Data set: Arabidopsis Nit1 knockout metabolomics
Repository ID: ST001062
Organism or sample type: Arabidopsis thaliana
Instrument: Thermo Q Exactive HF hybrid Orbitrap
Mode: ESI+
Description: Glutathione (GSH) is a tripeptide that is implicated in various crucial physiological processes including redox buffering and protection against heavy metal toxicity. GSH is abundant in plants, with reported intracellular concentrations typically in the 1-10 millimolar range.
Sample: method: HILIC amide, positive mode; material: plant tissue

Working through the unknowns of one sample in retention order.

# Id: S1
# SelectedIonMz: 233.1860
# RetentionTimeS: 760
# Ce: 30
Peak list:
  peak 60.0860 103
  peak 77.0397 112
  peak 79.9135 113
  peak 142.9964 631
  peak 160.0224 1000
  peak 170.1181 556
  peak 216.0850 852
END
Best ion formula, uncertain: C11H25N2O3+. Some main peaks are unassigned, so the spectrum may be mixed. The spectrum may be mixed.

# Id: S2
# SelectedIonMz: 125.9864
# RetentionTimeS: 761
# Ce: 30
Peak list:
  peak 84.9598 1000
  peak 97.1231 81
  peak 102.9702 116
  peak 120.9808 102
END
Reads as calcium adduct ion (CaC3H4NO2+). Confidence 0.65.

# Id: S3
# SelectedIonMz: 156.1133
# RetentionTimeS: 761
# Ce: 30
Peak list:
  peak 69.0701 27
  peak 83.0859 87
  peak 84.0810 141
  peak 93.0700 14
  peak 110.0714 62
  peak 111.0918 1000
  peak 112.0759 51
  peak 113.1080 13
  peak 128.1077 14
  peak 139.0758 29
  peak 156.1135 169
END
Fragments: 111.0918 C6H11N2+, 84.0810 C5H10N+. C7H14N3O+; most likely C7H13N3O as [M+H]+. No structure assigned. Likely class: Carboxylic acids and derivatives. Confidence 0.72.

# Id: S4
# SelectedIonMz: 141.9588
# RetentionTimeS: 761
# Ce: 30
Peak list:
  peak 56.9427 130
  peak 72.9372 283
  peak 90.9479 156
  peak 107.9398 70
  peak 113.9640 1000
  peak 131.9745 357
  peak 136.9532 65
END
Likely inorganic or metal-containing ion. Confidence 0.80. The spectrum may be mixed.

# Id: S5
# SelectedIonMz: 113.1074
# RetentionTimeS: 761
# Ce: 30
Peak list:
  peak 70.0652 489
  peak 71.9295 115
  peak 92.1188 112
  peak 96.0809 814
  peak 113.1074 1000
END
Fragments: 96.0809 C6H10N+, 70.0652 C4H8N+. C6H13N2+; most likely C6H12N2 as [M+H]+. No structure assigned. Confidence 0.88.

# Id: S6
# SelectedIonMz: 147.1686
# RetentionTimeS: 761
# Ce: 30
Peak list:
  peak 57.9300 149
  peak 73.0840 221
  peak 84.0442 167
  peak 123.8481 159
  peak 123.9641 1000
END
Composition C7H20N3+; not identified further. The selected precursor is its M+1 isotope peak. The spectrum may be mixed.

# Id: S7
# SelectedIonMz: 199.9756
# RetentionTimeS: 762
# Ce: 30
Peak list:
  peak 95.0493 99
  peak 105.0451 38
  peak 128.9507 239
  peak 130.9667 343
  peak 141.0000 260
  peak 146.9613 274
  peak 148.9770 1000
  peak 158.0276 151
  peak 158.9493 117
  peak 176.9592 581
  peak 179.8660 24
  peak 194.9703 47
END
Likely inorganic or metal-containing ion. Confidence 0.80.

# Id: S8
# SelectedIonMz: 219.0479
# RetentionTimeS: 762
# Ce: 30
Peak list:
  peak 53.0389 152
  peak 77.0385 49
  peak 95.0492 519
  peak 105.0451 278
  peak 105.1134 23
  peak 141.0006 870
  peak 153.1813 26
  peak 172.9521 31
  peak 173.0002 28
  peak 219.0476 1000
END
Main product ions: 141.0006 C6H5O2S+, 95.0492 C6H7O+, 77.0385 C6H5+, 53.0389 C4H5+. [M+H]+ of C12H10O2S, probably Diphenylsulfone, O=S(=O)(c1ccccc1)c1ccccc1. Confidence 0.90.
Ranked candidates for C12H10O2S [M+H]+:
  Diphenylsulfone, O=S(=O)(c1ccccc1)c1ccccc1, p=0.90
  not listed, p=0.10
